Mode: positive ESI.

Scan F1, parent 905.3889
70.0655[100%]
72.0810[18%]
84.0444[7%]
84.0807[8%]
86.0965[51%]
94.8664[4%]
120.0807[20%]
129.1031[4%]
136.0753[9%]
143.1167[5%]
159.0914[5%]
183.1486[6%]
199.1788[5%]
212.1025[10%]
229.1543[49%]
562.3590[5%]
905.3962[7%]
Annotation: By mass alone: 86.0965 C5H12N+, 84.0807 C5H10N+, 84.0444 C4H6NO+, 72.0810 C4H10N+, 70.0655 C4H8N+. Possible markers: 86.0965 (leucine or isoleucine immonium), 70.0655 (proline immonium). Elutes at 3.7 min.

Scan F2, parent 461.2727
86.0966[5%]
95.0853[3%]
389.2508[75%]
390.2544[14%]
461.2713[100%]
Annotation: [M+Na]+ of C21H42O9; a weak lead is CCCCCCOCCOCCOCCOCCOCCOCCOCCC(=O)O or something close to it. Class: Carboxylic acids and derivatives. Estimated probability 0.51. Elutes at 3.7 min.
Structure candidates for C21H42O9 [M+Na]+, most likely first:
CCCCCCOCCOCCOCCOCCOCCOCCOCCC(=O)O, p=0.38
CC(O)COC(C)COC(C)COC(C)COC(C)COC(C)COCCC(=O)O, p=0.17
CC(O)COC(C)COC(C)COC(C)COC(C)COC(C)COC(C)C(=O)O (in silico), p=0.03
something else, p=0.42
Fragment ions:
95.0853: C7H11+
389.2508: C18H38NaO7+ (C3H4O2 lost)
461.2713: precursor

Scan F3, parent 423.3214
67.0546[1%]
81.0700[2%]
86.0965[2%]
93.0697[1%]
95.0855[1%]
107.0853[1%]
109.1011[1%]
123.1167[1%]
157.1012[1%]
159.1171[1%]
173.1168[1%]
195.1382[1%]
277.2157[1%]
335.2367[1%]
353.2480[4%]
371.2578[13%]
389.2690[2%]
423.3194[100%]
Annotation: Ion formula probably C24H43N2O4+. This ion alone may not settle the call. Elutes at 3.7 min.

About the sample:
Organism or sample type: Mus musculus
Instrument: Q Exactive
Preparation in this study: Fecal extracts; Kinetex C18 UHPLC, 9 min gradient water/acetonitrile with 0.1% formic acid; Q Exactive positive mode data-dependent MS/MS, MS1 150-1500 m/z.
Material: feces
Strain: C57BL/6N
Method: C18 UHPLC, Q Exactive, positive mode
Title: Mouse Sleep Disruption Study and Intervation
Keywords: Sleep Disruption
